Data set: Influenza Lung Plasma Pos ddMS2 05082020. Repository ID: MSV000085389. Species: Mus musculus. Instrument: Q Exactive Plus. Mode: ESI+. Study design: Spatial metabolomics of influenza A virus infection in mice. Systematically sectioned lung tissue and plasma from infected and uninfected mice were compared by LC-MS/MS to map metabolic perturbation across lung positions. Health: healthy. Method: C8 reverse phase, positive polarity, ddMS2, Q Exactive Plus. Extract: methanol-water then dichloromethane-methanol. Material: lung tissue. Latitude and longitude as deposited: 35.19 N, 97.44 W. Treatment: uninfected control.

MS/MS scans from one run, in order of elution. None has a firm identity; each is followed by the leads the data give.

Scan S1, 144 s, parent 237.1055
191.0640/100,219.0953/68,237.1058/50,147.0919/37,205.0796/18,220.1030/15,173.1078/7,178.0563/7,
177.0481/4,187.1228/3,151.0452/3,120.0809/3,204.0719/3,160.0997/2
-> Best ion formula, uncertain: C12H17N2OS+. Another ion of the same compound would help confirm this.
Peak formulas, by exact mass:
- m/z 147.0919 C9H11N2+ loss of C3H6OS
- m/z 173.1078 C11H13N2+ loss of CH4OS
- m/z 177.0481 C9H9N2S+ loss of C3H8O
- m/z 191.0640 C10H11N2S+ loss of C2H6O
- m/z 205.0796 C11H13N2S+ loss of CH4O
- m/z 219.0953 C12H15N2S+ loss of H2O
- m/z 220.1030 C12H16N2S+•
- m/z 237.1058 C12H17N2OS+ precursor

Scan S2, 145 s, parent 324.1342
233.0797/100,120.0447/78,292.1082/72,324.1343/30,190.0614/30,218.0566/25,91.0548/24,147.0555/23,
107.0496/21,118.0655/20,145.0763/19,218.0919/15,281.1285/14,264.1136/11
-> Composition C18H18N3O3+; not identified further. This scan alone may not settle the call.
Peak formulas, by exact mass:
- m/z 91.0548 C7H7+
- m/z 107.0496 C7H7O+
- m/z 118.0655 C8H8N+
- m/z 120.0447 C7H6NO+
- m/z 145.0763 C9H9N2+
- m/z 147.0555 C8H7N2O+
- m/z 190.0614 C9H8N3O2+
- m/z 218.0566 C10H8N3O3+
- m/z 233.0797 C11H11N3O3+•
- m/z 264.1136 C16H14N3O+ loss of C2H4O2
- m/z 281.1285 C17H17N2O2+ loss of HNCO
- m/z 292.1082 C17H14N3O2+ loss of CH4O
- m/z 324.1343 C18H18N3O3+ precursor

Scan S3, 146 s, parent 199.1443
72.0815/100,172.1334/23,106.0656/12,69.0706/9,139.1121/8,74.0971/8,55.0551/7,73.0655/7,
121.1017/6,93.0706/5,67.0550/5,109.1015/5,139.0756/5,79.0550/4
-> Best ion formula, uncertain: C10H19N2O2+.
Peak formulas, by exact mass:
- m/z 55.0551 C4H7+
- m/z 67.0550 C5H7+
- m/z 69.0706 C5H9+
- m/z 72.0815 C4H10N+
- m/z 73.0655 C4H9O+
- m/z 74.0971 C4H12N+
- m/z 79.0550 C6H7+
- m/z 93.0706 C7H9+
- m/z 106.0656 C7H8N+ loss of C3H11NO2
- m/z 109.1015 C8H13+ loss of C2H6N2O2
- m/z 121.1017 C9H13+ loss of CH6N2O2
- m/z 139.0756 C8H11O2+ loss of C2H8N2
- m/z 139.1121 C9H15O+ loss of CH4N2O
- m/z 172.1334 C9H18NO2+ loss of HCN

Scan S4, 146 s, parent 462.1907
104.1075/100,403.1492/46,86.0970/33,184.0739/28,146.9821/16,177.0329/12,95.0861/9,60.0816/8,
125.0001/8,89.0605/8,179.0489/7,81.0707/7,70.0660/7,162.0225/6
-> Ion C19H32N3O8S+, likely [M+H]+ of C19H31N3O8S; structure open. This scan alone may not settle the call.
Peak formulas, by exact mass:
- m/z 60.0816 C3H10N+
- m/z 70.0660 C4H8N+
- m/z 81.0707 C6H9+
- m/z 86.0970 C5H12N+
- m/z 89.0605 C4H9O2+
- m/z 95.0861 C7H11+
- m/z 104.1075 C5H14NO+
- m/z 162.0225 C5H8NO3S+
- m/z 184.0739 C9H12O4+•

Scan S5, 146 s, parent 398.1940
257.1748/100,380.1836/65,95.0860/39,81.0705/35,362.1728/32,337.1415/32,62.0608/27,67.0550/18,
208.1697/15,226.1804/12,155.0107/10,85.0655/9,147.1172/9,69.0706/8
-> Fragments with one fitting formula: 147.1172 C11H15+, 95.0860 C7H11+, 85.0655 C5H9O+, 81.0705 C6H9+, 69.0706 C5H9+, 67.0550 C5H7+, 62.0608 C2H8NO+. Candidate ion formulas, none certain: C21H29NNaO5+ (score 0.21, explains 100%). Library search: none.

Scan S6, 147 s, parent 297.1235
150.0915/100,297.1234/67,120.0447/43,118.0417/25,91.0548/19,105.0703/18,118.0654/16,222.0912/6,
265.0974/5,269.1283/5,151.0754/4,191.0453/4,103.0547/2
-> Ion C17H17N2O3+, likely [M+H]+ of C17H16N2O3; structure open.
Peak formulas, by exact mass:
- m/z 91.0548 C7H7+
- m/z 105.0703 C8H9+
- m/z 118.0417 C8H6O+•
- m/z 118.0654 C8H8N+
- m/z 120.0447 C7H6NO+
- m/z 150.0915 C9H12NO+
- m/z 151.0754 C9H11O2+
- m/z 265.0974 C16H13N2O2+ loss of CH4O
- m/z 297.1234 C17H17N2O3+ precursor

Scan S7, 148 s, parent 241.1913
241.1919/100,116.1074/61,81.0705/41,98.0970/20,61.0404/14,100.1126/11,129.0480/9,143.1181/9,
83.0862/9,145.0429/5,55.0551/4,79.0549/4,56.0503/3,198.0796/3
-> Tentatively 1-cyclohexyl-3-(4-hydroxycyclohexyl)urea, O=C(NC1CCCCC1)NC1CCC(O)CC1 (C13H24N2O2, [M+H]+). Likely class: Organooxygen compounds.
Possible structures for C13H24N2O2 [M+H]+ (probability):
- 1-cyclohexyl-3-(4-hydroxycyclohexyl)urea, O=C(NC1CCCCC1)NC1CCC(O)CC1, p=0.64
- not listed, p=0.36
Peak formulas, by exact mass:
- m/z 55.0551 C4H7+
- m/z 56.0503 C3H6N+
- m/z 79.0549 C6H7+
- m/z 81.0705 C6H9+
- m/z 83.0862 C6H11+
- m/z 98.0970 C6H12N+
- m/z 100.1126 C6H14N+
- m/z 116.1074 C6H14NO+
- m/z 143.1181 C7H15N2O+ loss of C6H10O
- m/z 241.1919 C13H25N2O2+ precursor

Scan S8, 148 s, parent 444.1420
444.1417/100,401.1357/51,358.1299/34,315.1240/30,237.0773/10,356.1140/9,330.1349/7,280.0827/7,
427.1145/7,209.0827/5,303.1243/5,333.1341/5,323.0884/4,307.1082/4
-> Likely metal adduct ion.

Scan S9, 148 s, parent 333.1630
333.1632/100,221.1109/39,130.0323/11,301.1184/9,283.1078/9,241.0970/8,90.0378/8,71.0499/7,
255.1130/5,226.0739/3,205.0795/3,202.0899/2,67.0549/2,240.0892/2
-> Candidate ion formulas, none certain: C18H25N2O2S+ (score 0.66, explains 69%). The first would be C18H24N2O2S as [M+H]+. If C18H25N2O2S+: fragment formulas: 255.1130 C15H15N2O2+, 221.1109 C12H17N2S+, 205.0795 C11H13N2S+, 202.0899 C9H16NO2S+, 130.0323 C5H8NOS+, 90.0378 C3H8NS+, 71.0499 C4H7O+, 67.0549 C5H7+. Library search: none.

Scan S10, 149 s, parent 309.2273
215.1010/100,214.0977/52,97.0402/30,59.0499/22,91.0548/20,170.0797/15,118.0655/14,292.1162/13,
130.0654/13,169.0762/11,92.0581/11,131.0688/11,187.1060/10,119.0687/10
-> Best ion formula, uncertain: C15H33O6+.

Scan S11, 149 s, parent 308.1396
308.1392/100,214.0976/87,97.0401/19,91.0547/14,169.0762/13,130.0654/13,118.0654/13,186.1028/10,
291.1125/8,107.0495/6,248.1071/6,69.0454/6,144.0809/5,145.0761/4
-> Ion C18H18N3O2+, likely [M+H]+ of C18H17N3O2; structure open.
Peak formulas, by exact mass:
- m/z 69.0454 C3H5N2+
- m/z 91.0547 C7H7+
- m/z 97.0401 C4H5N2O+
- m/z 107.0495 C7H7O+
- m/z 118.0654 C8H8N+
- m/z 130.0654 C9H8N+
- m/z 144.0809 C10H10N+
- m/z 145.0761 C9H9N2+
- m/z 169.0762 C11H9N2+
- m/z 186.1028 C11H12N3+
- m/z 214.0976 C12H12N3O+ loss of C6H6O
- m/z 248.1071 C17H14NO+ loss of CH4N2O
- m/z 308.1392 C18H18N3O2+ precursor

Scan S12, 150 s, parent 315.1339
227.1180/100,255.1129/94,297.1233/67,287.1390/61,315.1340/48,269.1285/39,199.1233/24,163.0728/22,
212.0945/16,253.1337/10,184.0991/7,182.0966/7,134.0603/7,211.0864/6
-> Tentatively C=CC1=C(C)C(=O)NC1=Cc1[nH]c(C=O)c(CCC(=O)O)c1C or a related isomer (C17H18N2O4, [M+H]+).
Possible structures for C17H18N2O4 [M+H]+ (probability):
- C=CC1=C(C)C(=O)NC1=Cc1[nH]c(C=O)c(CCC(=O)O)c1C, p=0.41
- C=CC1=C(C)C(=Cc2[nH]c(C=O)c(CCC(=O)O)c2C)NC1=O, p=0.23
- not listed, p=0.36
Peak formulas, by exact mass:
- m/z 134.0603 C8H8NO+
- m/z 163.0728 C5H11N2O4+
- m/z 182.0966 C13H12N+
- m/z 199.1233 C13H15N2+
- m/z 212.0945 C13H12N2O+•
- m/z 227.1180 C14H15N2O+ loss of C3H4O3
- m/z 253.1337 C16H17N2O+ loss of CH2O3
- m/z 255.1129 C15H15N2O2+ loss of C2H4O2
- m/z 269.1285 C16H17N2O2+ loss of CH2O2
- m/z 287.1390 C16H19N2O3+ loss of CO
- m/z 297.1233 C17H17N2O3+ loss of H2O
- m/z 315.1340 C17H19N2O4+ precursor

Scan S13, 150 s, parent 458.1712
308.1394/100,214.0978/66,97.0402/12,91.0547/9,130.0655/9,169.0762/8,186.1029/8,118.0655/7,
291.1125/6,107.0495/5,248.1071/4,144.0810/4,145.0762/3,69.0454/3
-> Best ion formula, uncertain: C26H24N3O5+.
Peak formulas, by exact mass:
- m/z 91.0547 C7H7+
- m/z 97.0402 C4H5N2O+
- m/z 107.0495 C7H7O+
- m/z 118.0655 C8H8N+
- m/z 130.0655 C9H8N+
- m/z 169.0762 C11H9N2+
- m/z 186.1029 C11H12N3+
- m/z 214.0978 C12H12N3O+
- m/z 308.1394 C18H18N3O2+

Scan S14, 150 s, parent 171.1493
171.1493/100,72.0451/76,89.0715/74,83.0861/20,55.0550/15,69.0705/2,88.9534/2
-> Tentatively 3-Cyclohexyl-1,1-dimethylurea, CN(C)C(=O)NC1CCCCC1 (C9H18N2O, [M+H]+).
Possible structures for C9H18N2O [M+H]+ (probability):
- 3-Cyclohexyl-1,1-dimethylurea, CN(C)C(=O)NC1CCCCC1, p=0.55
- not listed, p=0.45
Peak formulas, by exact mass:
- m/z 55.0550 C4H7+
- m/z 72.0451 C3H6NO+ loss of C6H13N
- m/z 83.0861 C6H11+ loss of C3H8N2O
- m/z 89.0715 C3H9N2O+ loss of C6H10
- m/z 171.1493 C9H19N2O+ precursor

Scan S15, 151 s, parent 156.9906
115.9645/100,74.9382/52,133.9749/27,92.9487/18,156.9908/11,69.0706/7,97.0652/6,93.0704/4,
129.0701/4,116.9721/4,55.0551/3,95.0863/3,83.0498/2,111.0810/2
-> Likely inorganic or metal-containing ion.
